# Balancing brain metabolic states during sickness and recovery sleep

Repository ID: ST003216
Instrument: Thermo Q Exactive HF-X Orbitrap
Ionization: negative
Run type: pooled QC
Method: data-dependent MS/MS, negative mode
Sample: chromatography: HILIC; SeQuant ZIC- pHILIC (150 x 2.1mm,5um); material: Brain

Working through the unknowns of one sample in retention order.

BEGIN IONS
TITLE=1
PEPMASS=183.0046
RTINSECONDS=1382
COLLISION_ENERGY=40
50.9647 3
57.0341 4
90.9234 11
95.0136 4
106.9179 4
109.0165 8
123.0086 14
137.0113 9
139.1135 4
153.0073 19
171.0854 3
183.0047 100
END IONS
Likely formula C6H4N2O5 ([M-H]-, ion C6H3N2O5-). The spectrum may be mixed.

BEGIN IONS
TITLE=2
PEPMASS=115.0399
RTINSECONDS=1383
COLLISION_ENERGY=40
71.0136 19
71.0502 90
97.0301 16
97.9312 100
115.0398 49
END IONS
Likely formula C5H8O3 ([M-H]-, ion C5H7O3-). The spectrum may be mixed.
Annotated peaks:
  71.0136 C3H3O2-
  71.0502 C4H7O-
  97.0301 C5H5O2-
  115.0398 C5H7O3- (precursor)
Chance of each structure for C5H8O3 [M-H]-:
  5-oxopentanoate, O=CCCCC(=O)O (15%)
  4-hydroxypent-2-enoic acid, CC(O)C=CC(=O)O (7%)
  3-hydroxypent-3-enoic acid, CC=C(O)CC(=O)O (7%)
  other (71%)

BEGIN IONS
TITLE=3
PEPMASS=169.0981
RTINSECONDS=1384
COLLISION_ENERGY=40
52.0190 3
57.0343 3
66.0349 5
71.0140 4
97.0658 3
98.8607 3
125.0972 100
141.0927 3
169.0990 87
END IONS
The ion is C8H13N2O2-.

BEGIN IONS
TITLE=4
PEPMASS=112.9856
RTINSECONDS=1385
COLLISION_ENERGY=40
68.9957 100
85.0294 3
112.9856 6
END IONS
[M-H]- of C2HF3O2, probably Trifluoroacetic acid, O=C(O)C(F)(F)F. Likely class: Carboxylic acids and derivatives.
Annotated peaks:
  68.9957 CF3-
  112.9856 C2F3O2- (precursor)
Chance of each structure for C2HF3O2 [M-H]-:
  Trifluoroacetic acid, O=C(O)C(F)(F)F (82%)
  other (18%)

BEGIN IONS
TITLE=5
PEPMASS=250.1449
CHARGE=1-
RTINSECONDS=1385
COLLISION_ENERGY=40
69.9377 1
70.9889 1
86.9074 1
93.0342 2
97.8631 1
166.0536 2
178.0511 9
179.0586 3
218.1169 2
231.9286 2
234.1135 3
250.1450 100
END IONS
Tentative composition C14H20NO3-. The call may need more than this one scan.
Annotated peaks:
  93.0342 C6H5O-
  178.0511 C9H8NO3-
  179.0586 C9H9NO3-•
  234.1135 C13H16NO3-
  250.1450 C14H20NO3- (precursor)

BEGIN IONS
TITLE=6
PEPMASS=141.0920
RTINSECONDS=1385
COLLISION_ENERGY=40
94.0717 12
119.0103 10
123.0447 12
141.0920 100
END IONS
Likely formula C8H14O2 ([M-H]-, ion C8H13O2-). The spectrum may be mixed.

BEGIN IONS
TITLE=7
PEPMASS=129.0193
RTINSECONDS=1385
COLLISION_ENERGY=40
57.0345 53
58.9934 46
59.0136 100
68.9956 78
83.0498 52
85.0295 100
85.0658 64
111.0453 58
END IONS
The ion is C5H5O4-. The spectrum may be mixed.

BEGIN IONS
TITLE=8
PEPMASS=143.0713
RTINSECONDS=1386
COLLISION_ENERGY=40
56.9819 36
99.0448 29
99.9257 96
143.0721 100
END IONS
The ion is C7H11O3-. The spectrum may be mixed.

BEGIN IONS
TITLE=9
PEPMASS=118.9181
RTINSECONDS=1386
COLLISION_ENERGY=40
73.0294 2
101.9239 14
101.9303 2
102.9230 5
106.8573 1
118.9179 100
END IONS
Likely inorganic or metal-containing ion. The spectrum may be mixed.

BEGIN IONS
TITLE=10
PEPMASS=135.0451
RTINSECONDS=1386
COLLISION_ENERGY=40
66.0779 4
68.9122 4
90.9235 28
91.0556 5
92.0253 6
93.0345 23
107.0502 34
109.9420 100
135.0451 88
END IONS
Likely formula C8H8O2 ([M-H]-, ion C8H7O2-). The spectrum may be mixed.

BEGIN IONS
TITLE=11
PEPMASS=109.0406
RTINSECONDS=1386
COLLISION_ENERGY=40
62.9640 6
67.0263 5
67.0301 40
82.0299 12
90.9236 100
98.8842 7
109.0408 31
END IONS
Likely formula C5H6N2O ([M-H]-, ion C5H5N2O-).

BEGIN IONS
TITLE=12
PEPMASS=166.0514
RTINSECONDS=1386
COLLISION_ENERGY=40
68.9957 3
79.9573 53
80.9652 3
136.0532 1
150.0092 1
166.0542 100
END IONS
Likely formula C5H13NO3S ([M-H]-, ion C5H12NO3S-).
Annotated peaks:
  80.9652 HO3S-
  166.0542 C5H12NO3S- (precursor)
Chance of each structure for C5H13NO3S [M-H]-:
  5-aminopentane-1-sulfonic acid, NCCCCCS(=O)(=O)O (5%)
  2-(propylamino)ethanesulfonic acid, CCCNCCS(=O)(=O)O (5%)
  2-methyl-1-(methylamino)propane-1-sulfonic acid, CNC(C(C)C)S(=O)(=O)O (4%)
  3-amino-2-methylbutane-2-sulfonic acid, CC(N)C(C)(C)S(=O)(=O)O (4%)
  other (82%)

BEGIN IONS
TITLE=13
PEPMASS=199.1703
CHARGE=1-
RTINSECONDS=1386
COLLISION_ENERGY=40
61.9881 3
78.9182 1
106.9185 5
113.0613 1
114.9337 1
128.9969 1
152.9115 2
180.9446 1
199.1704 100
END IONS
The ion is C12H23O2-.

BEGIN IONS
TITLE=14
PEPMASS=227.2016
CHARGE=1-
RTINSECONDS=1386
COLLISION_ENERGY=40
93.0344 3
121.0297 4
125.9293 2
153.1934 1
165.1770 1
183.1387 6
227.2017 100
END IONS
Likely formula C14H28O2 ([M-H]-, ion C14H27O2-).

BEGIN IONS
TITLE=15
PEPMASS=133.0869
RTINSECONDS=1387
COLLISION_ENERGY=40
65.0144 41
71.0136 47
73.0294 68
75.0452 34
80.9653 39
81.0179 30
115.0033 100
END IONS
Tentative composition C6H13O3-.
